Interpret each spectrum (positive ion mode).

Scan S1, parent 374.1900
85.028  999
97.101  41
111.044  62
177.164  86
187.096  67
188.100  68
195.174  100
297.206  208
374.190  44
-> Small ions: 111.044 C6H7O2+, 85.028 C4H5O2+. Retention time: 6.7 min.

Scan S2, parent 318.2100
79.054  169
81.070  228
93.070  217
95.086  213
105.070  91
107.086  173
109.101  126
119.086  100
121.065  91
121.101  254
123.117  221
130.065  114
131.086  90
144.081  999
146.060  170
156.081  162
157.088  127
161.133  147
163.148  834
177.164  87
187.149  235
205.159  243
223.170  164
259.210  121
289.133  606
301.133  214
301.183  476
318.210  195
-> Tentative composition C16H32NO3S+. Retention time: 6.4 min.
Fragment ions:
  318.210 C16H32NO3S+ (precursor)
  301.183 C16H29O3S+
  259.210 C15H31OS+
  223.170 C14H23O2+
  205.159 C14H21O+
  187.149 C14H19+
  177.164 C13H21+
  163.148 C12H19+
  161.133 C12H17+
  144.081 C10H10N+
  131.086 C10H11+
  130.065 C9H8N+
  123.117 C9H15+
  121.101 C9H13+
  121.065 C8H9O+
  119.086 C9H11+
  109.101 C8H13+
  107.086 C8H11+
  105.070 C8H9+
  95.086 C7H11+
  93.070 C7H9+
  81.070 C6H9+
  79.054 C6H7+

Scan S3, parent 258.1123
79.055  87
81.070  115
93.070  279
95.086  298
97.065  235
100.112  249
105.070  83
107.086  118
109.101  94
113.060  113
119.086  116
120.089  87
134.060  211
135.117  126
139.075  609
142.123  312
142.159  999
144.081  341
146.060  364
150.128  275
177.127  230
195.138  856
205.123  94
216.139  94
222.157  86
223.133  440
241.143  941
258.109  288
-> Small ions: 150.128 C10H16N+, 144.081 C10H10N+, 119.086 C9H11+, 113.060 C6H9O2+, 109.101 C8H13+, 107.086 C8H11+, 105.070 C8H9+, 100.112 C6H14N+, 97.065 C6H9O+, 95.086 C7H11+, 93.070 C7H9+, 81.070 C6H9+, 79.055 C6H7+. Retention time: 6.8 min.

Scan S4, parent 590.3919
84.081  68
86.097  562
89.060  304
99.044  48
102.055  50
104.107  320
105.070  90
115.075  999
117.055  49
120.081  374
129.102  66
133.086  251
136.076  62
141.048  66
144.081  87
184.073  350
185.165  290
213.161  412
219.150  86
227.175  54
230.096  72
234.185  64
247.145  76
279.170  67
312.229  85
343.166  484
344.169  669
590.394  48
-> Small ions: 144.081 C10H10N+, 133.086 C6H13O3+, 120.081 C8H10N+, 115.075 C6H11O2+, 105.070 C8H9+, 104.107 C5H14NO+, 102.055 C4H8NO2+, 89.060 C4H9O2+, 86.097 C5H12N+, 84.081 C5H10N+. Commonly read as 133.086 (polyethylene glycol unit), 120.081 (phenylalanine immonium), 104.107 (choline), though other structures fit. Retention time: 6.4 min.

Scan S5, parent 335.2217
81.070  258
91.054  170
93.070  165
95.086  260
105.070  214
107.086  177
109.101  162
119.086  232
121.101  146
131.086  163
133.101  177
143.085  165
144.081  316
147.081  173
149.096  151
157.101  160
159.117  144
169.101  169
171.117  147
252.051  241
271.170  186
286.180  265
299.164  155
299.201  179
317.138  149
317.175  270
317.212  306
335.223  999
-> Ion formula C20H31O4+; adduct and structure open. Retention time: 7.0 min.
Fragment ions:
  335.223 C20H31O4+ (precursor)
  317.212 C20H29O3+
  299.201 C20H27O2+
  271.170 C18H23O2+
  171.117 C13H15+
  169.101 C13H13+
  159.117 C12H15+
  157.101 C12H13+
  149.096 C10H13O+
  147.081 C10H11O+
  143.085 C11H11+
  133.101 C10H13+
  131.086 C10H11+
  121.101 C9H13+
  119.086 C9H11+
  109.101 C8H13+
  107.086 C8H11+
  105.070 C8H9+
  95.086 C7H11+
  93.070 C7H9+
  91.054 C7H7+
  81.070 C6H9+
Candidates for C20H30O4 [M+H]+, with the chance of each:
  0.08 bicyclo-PGE2, CCCCC1C(=O)CCC2C(CC=CCCCC(=O)O)C(=O)CC12
  0.05 CC(C)C1(O)C=C2C(=O)CC3C(C)(C(=O)O)CCCC3(C)C2CC1
  0.87 not listed

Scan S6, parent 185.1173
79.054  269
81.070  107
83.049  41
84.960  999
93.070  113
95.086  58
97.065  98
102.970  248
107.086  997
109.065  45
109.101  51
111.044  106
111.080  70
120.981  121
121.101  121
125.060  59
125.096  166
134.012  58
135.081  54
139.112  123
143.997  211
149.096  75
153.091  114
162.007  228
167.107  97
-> Ion formula C10H17O3+; adduct and structure open. Retention time: 6.6 min.
Fragment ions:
  167.107 C10H15O2+
  153.091 C9H13O2+
  149.096 C10H13O+
  139.112 C9H15O+
  135.081 C9H11O+
  125.096 C8H13O+
  125.060 C7H9O2+
  121.101 C9H13+
  111.080 C7H11O+
  111.044 C6H7O2+
  109.101 C8H13+
  109.065 C7H9O+
  107.086 C8H11+
  97.065 C6H9O+
  95.086 C7H11+
  93.070 C7H9+
  83.049 C5H7O+
  81.070 C6H9+
  79.054 C6H7+

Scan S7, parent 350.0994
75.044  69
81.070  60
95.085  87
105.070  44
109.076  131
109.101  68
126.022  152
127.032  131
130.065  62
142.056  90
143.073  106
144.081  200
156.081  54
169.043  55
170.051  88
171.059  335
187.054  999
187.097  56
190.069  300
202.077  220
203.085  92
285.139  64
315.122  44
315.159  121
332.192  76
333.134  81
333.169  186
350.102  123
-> Formula candidates: C16H20N3O2S2+ (80% of fragment height). Top candidate: [M+H]+ of C16H19N3O2S2. If C16H20N3O2S2+: fragment formulas: 203.085 C8H15N2O2S+, 190.069 C11H12NS+, 171.059 C7H11N2OS+, 169.043 C7H9N2OS+, 156.081 C11H10N+, 144.081 C10H10N+, 130.065 C9H8N+, 127.032 C5H7N2S+, 109.101 C8H13+, 109.076 C6H9N2+, 105.070 C8H9+, 95.085 C7H11+, 81.070 C6H9+, 75.044 C3H7O2+. Retention time: 6.5 min.

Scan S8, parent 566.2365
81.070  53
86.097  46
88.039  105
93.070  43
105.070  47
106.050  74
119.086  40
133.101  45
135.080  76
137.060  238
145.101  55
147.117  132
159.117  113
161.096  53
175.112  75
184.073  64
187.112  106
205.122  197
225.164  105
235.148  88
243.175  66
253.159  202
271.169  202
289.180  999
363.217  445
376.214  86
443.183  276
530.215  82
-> Formula candidates: C24H41NO12P+ (100% of fragment height); C29H37NNaO9+ (100% of fragment height). Top candidate: [M+H]+ of C24H40NO12P. If C24H41NO12P+: assigned ions: 530.215 C24H37NO10P+, 443.183 C21H32O8P+, 376.214 C21H30NO5+, 363.217 C21H31O5+, 289.180 C18H25O3+, 271.169 C18H23O2+, 253.159 C18H21O+, 243.175 C17H23O+, 235.148 C18H19+, 225.164 C17H21+, 205.122 C13H17O2+, 187.112 C13H15O+, 184.073 C5H15NO4P+, 175.112 C12H15O+, 161.096 C11H13O+, 159.117 C12H15+, 147.117 C11H15+, 145.101 C11H13+, 137.060 C8H9O2+, 135.080 C9H11O+, 133.101 C10H13+, 119.086 C9H11+, 106.050 C3H8NO3+, 105.070 C8H9+, 93.070 C7H9+, 88.039 C3H6NO2+, 86.097 C5H12N+, 81.070 C6H9+. Retention time: 6.7 min.

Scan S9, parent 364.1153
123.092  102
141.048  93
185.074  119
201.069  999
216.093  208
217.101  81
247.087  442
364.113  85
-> Formula candidates: C17H22N3O2S2+ (81% of fragment height). Top candidate: [M+H]+ of C17H21N3O2S2. If C17H22N3O2S2+: peaks explained: 217.101 C9H17N2O2S+, 185.074 C8H13N2OS+, 141.048 C6H9N2S+, 123.092 C7H11N2+. Retention time: 7.0 min.

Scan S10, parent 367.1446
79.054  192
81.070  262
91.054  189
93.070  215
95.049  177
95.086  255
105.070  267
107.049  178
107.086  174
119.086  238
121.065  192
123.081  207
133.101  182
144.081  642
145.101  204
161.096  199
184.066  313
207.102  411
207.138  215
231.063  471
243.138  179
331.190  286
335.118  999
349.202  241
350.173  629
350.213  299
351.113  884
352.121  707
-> Losses from the precursor: CH4O to 335.118. Small ions: 145.101 C11H13+, 144.081 C10H10N+, 133.101 C10H13+, 123.081 C8H11O+, 119.086 C9H11+, 107.086 C8H11+, 107.049 C7H7O+, 105.070 C8H9+, 95.086 C7H11+, 93.070 C7H9+, 91.054 C7H7+, 81.070 C6H9+, 79.054 C6H7+. Commonly read as 91.054 (benzyl or tropylium), though other structures fit. Retention time: 7.0 min.

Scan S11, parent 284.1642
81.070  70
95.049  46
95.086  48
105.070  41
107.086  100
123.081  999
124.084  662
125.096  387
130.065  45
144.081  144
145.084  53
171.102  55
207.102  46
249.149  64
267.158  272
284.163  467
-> Likely formula C18H21NO2 ([M+H]+, ion C18H22NO2+). Retention time: 6.4 min.
Fragment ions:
  284.163 C18H22NO2+ (precursor)
  144.081 C10H10N+
  130.065 C9H8N+
  125.096 C8H13O+
  123.081 C8H11O+
  107.086 C8H11+
  105.070 C8H9+
  95.086 C7H11+
  95.049 C6H7O+
  81.070 C6H9+

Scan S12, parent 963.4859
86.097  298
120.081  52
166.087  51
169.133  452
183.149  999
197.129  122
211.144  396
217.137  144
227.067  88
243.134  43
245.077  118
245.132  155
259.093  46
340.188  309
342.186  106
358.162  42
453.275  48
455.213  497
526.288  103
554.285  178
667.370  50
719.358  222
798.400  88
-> Small ions: 120.081 C8H10N+, 86.097 C5H12N+. Commonly read as 86.097 (leucine or isoleucine immonium), though other structures fit. Retention time: 6.4 min.

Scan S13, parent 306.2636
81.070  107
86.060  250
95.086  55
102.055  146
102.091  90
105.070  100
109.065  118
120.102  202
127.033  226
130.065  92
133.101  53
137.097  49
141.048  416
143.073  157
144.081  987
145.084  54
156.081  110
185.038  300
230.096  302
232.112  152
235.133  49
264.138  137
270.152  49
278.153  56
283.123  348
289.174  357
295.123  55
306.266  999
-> Small ions: 120.102 C5H14NO2+, 105.070 C8H9+, 102.091 C5H12NO+, 102.055 C4H8NO2+, 95.086 C7H11+, 86.060 C4H8NO+, 81.070 C6H9+. Retention time: 6.8 min.

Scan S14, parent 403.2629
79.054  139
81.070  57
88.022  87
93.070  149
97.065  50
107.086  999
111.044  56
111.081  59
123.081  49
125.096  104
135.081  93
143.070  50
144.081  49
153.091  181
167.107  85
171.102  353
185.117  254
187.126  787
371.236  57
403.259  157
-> Tentative composition C20H39N2O4S+. This ion alone may not settle the call. Retention time: 7.0 min.
Fragment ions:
  403.259 C20H39N2O4S+ (precursor)
  371.236 C19H35N2O3S+
  187.126 C9H19N2S+
  185.117 C10H17O3+
  171.102 C9H15O3+
  167.107 C10H15O2+
  153.091 C9H13O2+
  144.081 C10H10N+
  143.070 C7H11O3+
  135.081 C9H11O+
  125.096 C8H13O+
  123.081 C8H11O+
  111.081 C7H11O+
  111.044 C6H7O2+
  107.086 C8H11+
  97.065 C6H9O+
  93.070 C7H9+
  88.022 C3H6NS+
  81.070 C6H9+
  79.054 C6H7+

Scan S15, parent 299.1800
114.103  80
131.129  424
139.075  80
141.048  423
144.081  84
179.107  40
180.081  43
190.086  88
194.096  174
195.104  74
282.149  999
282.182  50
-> Small ions: 131.129 C5H15N4+, 114.103 C5H12N3+. Retention time: 6.4 min.

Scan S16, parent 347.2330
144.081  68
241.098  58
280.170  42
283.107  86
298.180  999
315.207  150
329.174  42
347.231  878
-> Formula candidates: C20H31N2O3+ (77% of fragment height). Losses from the precursor: CH4O to 315.207. Small ions: 144.081 C10H10N+. Retention time: 6.9 min.

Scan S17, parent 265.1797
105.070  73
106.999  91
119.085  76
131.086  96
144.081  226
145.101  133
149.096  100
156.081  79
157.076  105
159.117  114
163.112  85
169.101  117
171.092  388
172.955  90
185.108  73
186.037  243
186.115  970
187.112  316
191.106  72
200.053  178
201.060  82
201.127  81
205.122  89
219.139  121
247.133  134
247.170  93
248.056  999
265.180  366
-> Tentative composition C16H25O3+. Much of the strong signal is not assigned to this ion. Retention time: 6.7 min.

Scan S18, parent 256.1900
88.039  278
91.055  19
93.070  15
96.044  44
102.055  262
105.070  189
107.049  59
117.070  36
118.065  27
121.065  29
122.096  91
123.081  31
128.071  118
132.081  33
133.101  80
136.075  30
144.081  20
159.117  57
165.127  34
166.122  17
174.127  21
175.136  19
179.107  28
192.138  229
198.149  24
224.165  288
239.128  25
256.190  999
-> Formula candidates: C14H26NO3+ (97% of fragment height). If C14H26NO3+: fragments: 224.165 C13H22NO2+, 198.149 C11H20NO2+, 192.138 C12H18NO+, 179.107 C11H15O2+, 166.122 C10H16NO+, 165.127 C11H17O+, 159.117 C12H15+, 136.075 C8H10NO+, 133.101 C10H13+, 132.081 C9H10N+, 128.071 C6H10NO2+, 123.081 C8H11O+, 122.096 C8H12N+, 121.065 C8H9O+, 118.065 C8H8N+, 117.070 C9H9+, 107.049 C7H7O+, 105.070 C8H9+, 102.055 C4H8NO2+, 96.044 C5H6NO+, 93.070 C7H9+, 91.055 C7H7+, 88.039 C3H6NO2+. Losses from the precursor: CH4O to 224.165, C3H9NO2 to 165.127. Retention time: 6.6 min.

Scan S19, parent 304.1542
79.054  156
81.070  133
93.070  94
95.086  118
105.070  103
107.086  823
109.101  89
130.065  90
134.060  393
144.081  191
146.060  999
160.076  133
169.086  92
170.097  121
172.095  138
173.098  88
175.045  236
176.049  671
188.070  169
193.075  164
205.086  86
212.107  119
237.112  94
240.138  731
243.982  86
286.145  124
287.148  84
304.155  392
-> Likely formula C17H21NO4 ([M+H]+, ion C17H22NO4+). Retention time: 6.5 min.
Fragment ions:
  304.155 C17H22NO4+ (precursor)
  286.145 C17H20NO3+
  240.138 C16H18NO+
  237.112 C13H17O4+
  212.107 C14H14NO+
  205.086 C12H13O3+
  188.070 C11H10NO2+
  170.097 C12H12N+
  169.086 C9H13O3+
  160.076 C10H10NO+
  146.060 C9H8NO+
  144.081 C10H10N+
  134.060 C8H8NO+
  130.065 C9H8N+
  109.101 C8H13+
  107.086 C8H11+
  105.070 C8H9+
  95.086 C7H11+
  93.070 C7H9+
  81.070 C6H9+
  79.054 C6H7+

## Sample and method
Source given for the study: environmental samples
MS platform: Q Exactive
Preparation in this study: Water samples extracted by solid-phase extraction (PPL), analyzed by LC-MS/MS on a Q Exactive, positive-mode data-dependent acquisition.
Setting: coral reef, Moorea
Material: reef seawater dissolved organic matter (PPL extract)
Extract: solid-phase extraction (PPL)
Data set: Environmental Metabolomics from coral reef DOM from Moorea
